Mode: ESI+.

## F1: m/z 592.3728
83.0857, 2
85.1014, 16 (C6H13+)
87.0442, 4 (C4H7O2+)
89.0598, 100 (C4H9O2+)
97.1013, 4 (C7H13+)
111.1170, 3
117.0911, 6 (C6H13O2+)
133.0860, 57 (C6H13O3+)
177.1123, 16 (C8H17O4+)
213.2214, 3
221.1384, 3
257.2478, 10 (C16H33O2+)
258.2794, 4 (C16H36NO+)
283.1754, 3
301.2740, 7 (C18H37O3+)
327.2016, 12 (C14H31O8+)
495.3898, 52 (C26H55O8+ (H3NO3S lost))
512.4161, 14
-> Tentatively CCCCCCCCCCCCOCCOCCOCCOCCOCCOCCOCCOS(=O)(=O)O or a related isomer (C26H54O11S, [M+NH4]+). RT 587 s.
Candidates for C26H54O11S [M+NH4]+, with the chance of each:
  CCCCCCCCCCCCOCCOCCOCCOCCOCCOCCOCCOS(=O)(=O)O (57%)
  not listed (43%)

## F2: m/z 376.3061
81.0701, 8 (C6H9+)
83.0858, 17 (C6H11+)
89.0599, 24
93.0700, 21 (C7H9+)
95.0857, 38 (C7H11+)
97.0649, 8 (C6H9O+)
107.0857, 32 (C8H11+)
109.1013, 22 (C8H13+)
119.0852, 10 (C9H11+)
121.1013, 28 (C9H13+)
125.0964, 7 (C8H13O+)
133.0861, 12
133.1012, 7 (C10H13+)
135.1170, 100 (C10H15+)
149.1327, 11 (C11H17+)
151.0968, 45 (C6H15O4+)
153.1276, 15 (C10H17O+)
191.1797, 26 (C14H23+)
-> Ion C20H42NO5+, likely [M+NH4]+ of C20H38O5; structure open. RT 587 s.

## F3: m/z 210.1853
83.0857, 20 (C6H11+)
128.1070, 72 (C7H14NO+ (C6H10 lost))
210.1853, 100 (precursor)
-> Ion C13H24NO+, likely [M+H]+ of C13H23NO; structure open. RT 591 s.
Candidates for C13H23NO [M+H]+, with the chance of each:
  N,N-dicyclohexylformamide, O=CN(C1CCCCC1)C1CCCCC1 (40%)
  N-cyclohexylcyclohexanecarboxamide, O=C(NC1CCCCC1)C1CCCCC1 (7%)
  not listed (53%)

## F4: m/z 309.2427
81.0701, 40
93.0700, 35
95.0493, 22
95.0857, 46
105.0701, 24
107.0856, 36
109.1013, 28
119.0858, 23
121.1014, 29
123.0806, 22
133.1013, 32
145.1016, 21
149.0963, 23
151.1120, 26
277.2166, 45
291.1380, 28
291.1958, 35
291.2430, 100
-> Precursor loses CH4O to 277.2166. Low-mass fragments fit 151.1120 C10H15O+, 149.0963 C10H13O+, 133.1013 C10H13+, 123.0806 C8H11O+, 121.1014 C9H13+, 119.0858 C9H11+, 109.1013 C8H13+, 107.0856 C8H11+, 105.0701 C8H9+, 95.0857 C7H11+, 95.0493 C6H7O+, 93.0700 C7H9+, 81.0701 C6H9+. RT 581 s.

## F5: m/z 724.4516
85.1014, 16 (C6H13+)
87.0442, 7 (C4H7O2+)
89.0598, 100 (C4H9O2+)
97.1013, 4 (C7H13+)
111.1169, 3
117.0911, 8 (C6H13O2+)
131.0704, 3
133.0860, 53 (C6H13O3+)
177.1123, 15 (C8H17O4+)
213.2217, 2
221.1385, 3
257.2478, 8 (C16H33O2+)
283.1756, 2
301.2740, 5 (C18H37O3+)
459.2809, 3
627.4684, 16 (C32H67O11+ (H3NO3S lost))
644.4952, 16
-> Tentatively CCCCCCCCCCCCOCCOCCOCCOCCOCCOCCOCCOCCOCCOCCOS(=O)(=O)O or a related isomer (C32H66O14S, [M+NH4]+). RT 598 s.
Candidates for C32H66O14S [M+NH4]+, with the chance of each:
  CCCCCCCCCCCCOCCOCCOCCOCCOCCOCCOCCOCCOCCOCCOS(=O)(=O)O (66%)
  not listed (34%)

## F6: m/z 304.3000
91.0542, 55 (C7H7+)
212.2372, 31 (C14H30N+ (C7H8 lost))
304.2999, 100 (precursor)
-> Benzododecinium, CCCCCCCCCCCC[N+](C)(C)Cc1ccccc1 or a close isomer (C21H38N, [M]+). RT 589 s.
Candidates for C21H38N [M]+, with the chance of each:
  Benzododecinium, CCCCCCCCCCCC[N+](C)(C)Cc1ccccc1 (97%)
  not listed (3%)

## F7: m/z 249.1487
81.0701, 19 (C6H9+)
85.0650, 44 (C5H9O+)
93.0701, 20 (C7H9+)
95.0857, 25 (C7H11+)
107.0857, 20 (C8H11+)
111.0441, 18 (C6H7O2+)
119.0857, 25 (C9H11+)
121.1013, 33 (C9H13+)
133.1013, 25 (C10H13+)
135.0805, 21 (C9H11O+)
149.0965, 18 (C10H13O+)
175.1118, 25 (C12H15O+ (C3H6O2 lost))
179.0705, 30 (C10H11O3+ (C5H10 lost))
189.1275, 24 (C13H17O+ (C2H4O2 lost))
231.1384, 100 (C15H19O2+ (H2O lost))
231.1739, 28
232.1285, 49
249.1492, 95 (precursor)
-> Ion C15H21O3+, likely [M+H]+ of C15H20O3; structure open. RT 592 s.
Candidates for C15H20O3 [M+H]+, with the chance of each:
  Atractylenolide III, C=C1CCCC2(C)CC3(O)OC(=O)C(C)=C3CC12 (30%)
  Terrecyclic Acid, C=C1C(=O)CC2C3CCC(C(=O)O)C12CC3(C)C (19%)
  not listed (51%)

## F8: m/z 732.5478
87.0443, 3
89.0599, 5 (C4H9O2+)
97.0650, 4
99.0805, 4 (C6H11O+)
101.0962, 3
115.0755, 16 (C6H11O2+)
117.0911, 100 (C6H13O2+)
133.0861, 2
175.1331, 35 (C9H19O3+)
233.1748, 12 (C12H25O4+)
291.2171, 3
607.4325, 2
-> [M+NH4]+ of C36H74O13; best candidate, uncertain: PPG (12), CC(O)COC(C)COC(C)COC(C)COC(C)COC(C)COC(C)COC(C)COC(C)COC(C)COC(C)COC(C)CO. RT 596 s.
Candidates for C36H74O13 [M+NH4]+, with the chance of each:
  PPG (12), CC(O)COC(C)COC(C)COC(C)COC(C)COC(C)COC(C)COC(C)COC(C)COC(C)COC(C)COC(C)CO (68%)
  OCCCOCCCOCCCOCCCOCCCOCCCOCCCOCCCOCCCOCCCOCCCOCCCO (5%)
  not listed (27%)

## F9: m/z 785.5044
85.1014, 15 (C6H13+)
87.0443, 10 (C4H7O2+)
89.0599, 100 (C4H9O2+)
97.1014, 3
111.1170, 3
117.0911, 9 (C6H13O2+)
131.0706, 3
133.0861, 53 (C6H13O3+)
177.1124, 14 (C8H17O4+)
221.1385, 3
257.2476, 6 (C16H33O2+)
301.2740, 4 (C18H37O3+)
671.4952, 20
688.5213, 44
-> Best ion formula, uncertain: C34H77N2O15S+. Another ion of the same compound would help confirm this. RT 604 s.

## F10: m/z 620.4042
85.1014, 8 (C6H13+)
89.0598, 64 (C4H9O2+)
93.0706, 3
97.1012, 3
107.0862, 3
117.0912, 4
133.0861, 46 (C6H13O3+)
177.1123, 15 (C8H17O4+)
221.1384, 3
257.2470, 7 (C16H33O2+)
258.2790, 5 (C16H36NO+)
283.1763, 3
301.2747, 7 (C18H37O3+)
327.2016, 13 (C14H31O8+)
495.3898, 46 (C26H55O8+)
500.3627, 7
523.4213, 9 (C28H59O8+ (H3NO3S lost))
540.4473, 100
-> Ion formula C28H62NO11S+; adduct and structure open. This scan alone may not settle the call. RT 590 s.

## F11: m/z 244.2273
81.0702, 11 (C6H9+)
83.0858, 10 (C6H11+)
85.1014, 18 (C6H13+)
95.0857, 35 (C7H11+)
97.1014, 5 (C7H13+)
109.1013, 23 (C8H13+)
123.1169, 5 (C9H15+)
183.1746, 10 (C12H23O+ (C2H7NO lost))
226.1314, 3
226.2169, 27 (C14H28NO+ (H2O lost))
227.2009, 100 (C14H27O2+ (NH3 lost))
244.2275, 87 (precursor)
-> Tentatively N-lauroylethanolamine, CCCCCCCCCCCC(=O)NCCO or a related isomer (C14H29NO2, [M+H]+). RT 593 s.
Candidates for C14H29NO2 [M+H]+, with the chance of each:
  N-lauroylethanolamine, CCCCCCCCCCCC(=O)NCCO (52%)
  N-(3-hydroxypropyl)undecanamide, CCCCCCCCCCC(=O)NCCCO (11%)
  2-aminoethyl dodecanoate, CCCCCCCCCCCC(=O)OCCN (5%)
  not listed (32%)

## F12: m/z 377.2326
81.0701, 58 (C6H9+)
93.0700, 67 (C7H9+)
95.0856, 100 (C7H11+)
105.0701, 45 (C8H9+)
107.0856, 62 (C8H11+)
109.0650, 43 (C7H9O+)
109.1013, 59 (C8H13+)
119.0857, 60 (C9H11+)
121.1013, 47 (C9H13+)
123.0804, 40 (C8H11O+)
131.0854, 32 (C10H11+)
133.1013, 55 (C10H13+)
135.1167, 32 (C10H15+)
145.1014, 46 (C11H13+)
159.1174, 37 (C12H15+)
171.1171, 33 (C13H15+)
173.1328, 33 (C13H17+)
377.2305, 63 (precursor)
-> Best ion formula, uncertain: C20H34NaO5+. RT 597 s.

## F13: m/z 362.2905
81.0701, 17 (C6H9+)
85.1014, 36 (C6H13+)
93.0700, 15 (C7H9+)
95.0856, 24 (C7H11+)
107.0857, 14 (C8H11+)
113.0962, 41 (C7H13O+)
121.1013, 26 (C9H13+)
125.0962, 17 (C8H13O+)
139.1119, 26 (C9H15O+)
149.0963, 16 (C10H13O+)
165.1276, 17 (C11H17O+)
183.1382, 17 (C11H19O2+)
185.1176, 24 (C10H17O3+)
217.1436, 18 (C11H21O4+)
259.2059, 13 (C18H27O+)
277.2166, 100 (C18H29O2+ (CH11NO3 lost))
295.2271, 97 (C18H31O3+ (CH9NO2 lost))
309.2428, 86 (C19H33O3+ (2 H2O + NH3 lost))
-> Tentatively the lipid FA 18:1;O3 methyl ester (C19H36O5, [M+NH4]+). RT 583 s.

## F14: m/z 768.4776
85.1014, 15 (C6H13+)
87.0442, 10 (C4H7O2+)
89.0599, 100 (C4H9O2+)
97.1013, 4 (C7H13+)
111.1169, 3
117.0911, 10 (C6H13O2+)
131.0705, 3
133.0860, 52 (C6H13O3+)
177.1123, 15 (C8H17O4+)
213.2218, 2
221.1388, 3
257.2479, 8 (C16H33O2+)
301.2741, 5 (C18H37O3+)
671.4948, 12 (C34H71O12+ (H3NO3S lost))
688.5212, 15
-> Ion C34H74NO15S+, likely [M+NH4]+ of C34H70O15S; structure open. RT 602 s.
Candidates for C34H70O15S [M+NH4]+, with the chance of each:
  CCCCCCCCCCCCOCCOCCOCCOCCOCCOCCOCCOCCOCCOCCOCCOS(=O)(=O)O (47%)
  not listed (53%)

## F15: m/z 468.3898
83.0858, 2
85.1014, 15 (C6H13+)
87.0442, 3
89.0599, 100
97.1014, 4 (C7H13+)
101.0599, 4 (C5H9O2+)
104.1071, 6
111.1170, 3
117.0911, 3
133.0861, 51
177.1124, 13
184.0735, 7
239.1490, 2
257.2478, 7 (C16H33O2+)
283.1756, 12 (C12H27O7+)
301.2746, 3
451.3634, 18 (C24H51O7+ (NH3 lost))
468.3869, 8 (precursor)
-> Ion C24H54NO7+, likely [M+NH4]+ of C24H50O7; structure open. RT 589 s.
Candidates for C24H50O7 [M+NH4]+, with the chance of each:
  Hexaethylene glycol monododecyl ether, CCCCCCCCCCCCOCCOCCOCCOCCOCCOCCO (38%)
  CCCCCCCCCCC(C)OCCOCCOCCOCCOCCOCCO (in silico) (5%)
  not listed (57%)

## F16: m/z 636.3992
85.1014, 15 (C6H13+)
87.0442, 5 (C4H7O2+)
89.0599, 100 (C4H9O2+)
97.1013, 4 (C7H13+)
111.1170, 3
117.0911, 7 (C6H13O2+)
133.0860, 57 (C6H13O3+)
177.1123, 18 (C8H17O4+)
213.2213, 2
221.1385, 4 (C10H21O5+)
257.2478, 10 (C16H33O2+)
283.1756, 3
301.2740, 6 (C18H37O3+)
371.2282, 8 (C16H35O9+)
539.4159, 35 (C28H59O9+ (H3NO3S lost))
556.4425, 16
-> [M+NH4]+ of C28H58O12S; probably CCCCCCCCCCCCOCCOCCOCCOCCOCCOCCOCCOCCOS(=O)(=O)O or a near isomer. RT 599 s.
Candidates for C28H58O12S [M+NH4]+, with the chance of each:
  CCCCCCCCCCCCOCCOCCOCCOCCOCCOCCOCCOCCOS(=O)(=O)O (72%)
  not listed (28%)

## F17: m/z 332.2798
81.0702, 8 (C6H9+)
83.0858, 15 (C6H11+)
93.0700, 18 (C7H9+)
95.0856, 44 (C7H11+)
97.0650, 10 (C6H9O+)
107.0856, 31 (C8H11+)
109.1013, 28 (C8H13+)
119.0856, 8 (C9H11+)
121.1013, 27 (C9H13+)
122.0813, 12
125.0962, 8 (C8H13O+)
135.1169, 100 (C10H15+)
143.1069, 7 (C8H15O2+)
149.1327, 14 (C11H17+)
153.1276, 23 (C10H17O+)
191.1796, 33
209.1901, 6
315.1973, 10
-> Ion C18H38NO4+, likely [M+NH4]+ of C18H34O4; structure open. RT 584 s.
Candidates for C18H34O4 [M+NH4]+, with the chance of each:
  CC(C)CC(C)(C#CC(C)(CC(C)C)OCCO)OCCO (29%)
  not listed (71%)

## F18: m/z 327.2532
81.0701, 36 (C6H9+)
85.1014, 24 (C6H13+)
93.0700, 34 (C7H9+)
95.0857, 43 (C7H11+)
98.9843, 100
107.0856, 30 (C8H11+)
109.1013, 22 (C8H13+)
113.0963, 27 (C7H13O+)
121.1013, 62 (C9H13+)
133.1014, 21 (C10H13+)
139.1119, 53 (C9H15O+)
149.0963, 20 (C10H13O+)
183.1384, 22 (C11H19O2+)
217.1433, 28 (C11H21O4+)
277.2166, 71 (C18H29O2+ (CH6O2 lost))
295.2270, 27 (C18H31O3+ (CH4O lost))
309.1858, 21
309.2445, 32
-> Ion C19H35O4+, likely [M+H]+ of C19H34O4; structure open. RT 581 s.

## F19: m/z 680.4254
85.1013, 16 (C6H13+)
87.0442, 7 (C4H7O2+)
89.0598, 100 (C4H9O2+)
97.1013, 4 (C7H13+)
99.1169, 2
111.1169, 3
117.0911, 9 (C6H13O2+)
131.0704, 2
133.0860, 55 (C6H13O3+)
177.1122, 17 (C8H17O4+)
213.2214, 2
221.1384, 4
257.2476, 9 (C16H33O2+)
283.1753, 2
301.2738, 6 (C18H37O3+)
415.2542, 5 (C18H39O10+)
583.4420, 22 (C30H63O10+ (H3NO3S lost))
600.4686, 16
-> Tentatively CCCCCCCCCCCCOCCOCCOCCOCCOCCOCCOCCOCCOCCOS(=O)(=O)O or a related isomer (C30H62O13S, [M+NH4]+). Class: Organic sulfuric acids and derivatives. RT 597 s.
Candidates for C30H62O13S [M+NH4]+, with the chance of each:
  CCCCCCCCCCCCOCCOCCOCCOCCOCCOCCOCCOCCOCCOS(=O)(=O)O (55%)
  not listed (45%)

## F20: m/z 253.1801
81.0701, 13 (C6H9+)
85.0650, 18 (C5H9O+)
95.0857, 17 (C7H11+)
107.0856, 19 (C8H11+)
109.1013, 16 (C8H13+)
119.0858, 11 (C9H11+)
121.1012, 12 (C9H13+)
133.1013, 12 (C10H13+)
135.1170, 11 (C10H15+)
141.0912, 10 (C8H13O2+)
147.0442, 25
147.1169, 10 (C11H15+)
161.0601, 10
175.0756, 60
197.1174, 42 (C11H17O3+ (C4H8 lost))
207.0809, 10
235.1121, 100
235.1689, 14 (C15H23O2+ (H2O lost))
-> Ion C15H25O3+, likely [M+H]+ of C15H24O3; structure open. RT 588 s.

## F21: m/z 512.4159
83.0858, 2
85.1014, 16 (C6H13+)
87.0443, 4 (C4H7O2+)
89.0599, 100 (C4H9O2+)
97.1013, 5 (C7H13+)
111.1170, 3
117.0911, 5 (C6H13O2+)
133.0861, 53 (C6H13O3+)
177.1123, 14 (C8H17O4+)
213.2212, 2
221.1380, 3
257.2479, 7 (C16H33O2+)
258.2795, 4
301.2740, 4
327.2018, 7 (C14H31O8+)
495.3897, 13 (C26H55O8+ (NH3 lost))
-> [M+NH4]+ of C26H54O8; probably Dodecylheptaglycol, CCCCCCCCCCCCOCCOCCOCCOCCOCCOCCOCCO or a near isomer. RT 587 s.
Candidates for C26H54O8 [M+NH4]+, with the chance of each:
  Dodecylheptaglycol, CCCCCCCCCCCCOCCOCCOCCOCCOCCOCCOCCO (70%)
  not listed (30%)

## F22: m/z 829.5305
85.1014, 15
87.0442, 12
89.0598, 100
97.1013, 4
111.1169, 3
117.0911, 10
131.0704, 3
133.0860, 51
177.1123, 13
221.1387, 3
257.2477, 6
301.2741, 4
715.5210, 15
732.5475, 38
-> Low-mass fragments fit 133.0860 C6H13O3+, 117.0911 C6H13O2+, 89.0598 C4H9O2+, 87.0442 C4H7O2+, 85.1014 C6H13+. Commonly read as 133.0860 (polyethylene glycol unit), 89.0598 (polyethylene glycol unit), though other structures fit. RT 603 s.

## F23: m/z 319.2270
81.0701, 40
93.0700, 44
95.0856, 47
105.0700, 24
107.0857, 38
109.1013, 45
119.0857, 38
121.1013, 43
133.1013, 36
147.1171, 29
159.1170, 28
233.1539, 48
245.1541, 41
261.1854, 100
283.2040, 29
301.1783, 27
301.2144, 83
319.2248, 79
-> Low-mass fragments fit 159.1170 C12H15+, 147.1171 C11H15+, 133.1013 C10H13+, 121.1013 C9H13+, 119.0857 C9H11+, 109.1013 C8H13+, 107.0857 C8H11+, 105.0700 C8H9+, 95.0856 C7H11+, 93.0700 C7H9+, 81.0701 C6H9+. RT 599 s.

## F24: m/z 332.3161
81.0701, 5 (C6H9+)
83.0858, 9 (C6H11+)
88.0759, 9 (C4H10NO+)
93.0700, 13 (C7H9+)
95.0856, 24 (C7H11+)
97.0649, 6 (C6H9O+)
107.0856, 18 (C8H11+)
109.1013, 15 (C8H13+)
119.0857, 6 (C9H11+)
121.1013, 14 (C9H13+)
122.0813, 8 (C4H12NO3+)
135.1169, 54 (C10H15+)
149.1327, 8 (C11H17+)
153.1276, 12 (C10H17O+)
191.1796, 17
284.2951, 34 (C18H38NO+ (CH4O2 lost))
315.1980, 8
332.3176, 100 (precursor)
-> Best ion formula, uncertain: C19H42NO3+. This scan alone may not settle the call. RT 588 s.

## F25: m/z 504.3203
81.0701, 11 (C6H9+)
85.1014, 16 (C6H13+)
89.0599, 99 (C4H9O2+)
93.0700, 13 (C7H9+)
95.0856, 9 (C7H11+)
107.0856, 9 (C8H11+)
121.1013, 11 (C9H13+)
131.0857, 8 (C10H11+)
133.0861, 59 (C6H13O3+)
135.1170, 20 (C10H15+)
149.1327, 15 (C11H17+)
159.1171, 9 (C12H15+)
177.1127, 12 (C8H17O4+)
215.1798, 29 (C16H23+)
233.1904, 26 (C16H25O+)
239.1491, 27 (C10H23O6+)
257.2480, 8 (C16H33O2+)
407.3373, 100 (C22H47O6+ (H3NO3S lost))
-> Ion C22H50NO9S+, likely [M+NH4]+ of C22H46O9S; structure open. RT 582 s.
Candidates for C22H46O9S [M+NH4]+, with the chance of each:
  C12-alkyl-5-ethoxy-sulfate, CCCCCCCCCCCCOCCOCCOCCOCCOCCOS(=O)(=O)O (30%)
  not listed (70%)

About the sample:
Source given for the study: environmental samples
Mass spectrometer: Q Exactive
Study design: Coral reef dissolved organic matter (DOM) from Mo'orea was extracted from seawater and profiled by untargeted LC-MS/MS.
Material: seawater DOM (PPL extract)
Setting: coral reef, Mo'orea
Method: Q Exactive LC-MS/MS, PPL extract
Project: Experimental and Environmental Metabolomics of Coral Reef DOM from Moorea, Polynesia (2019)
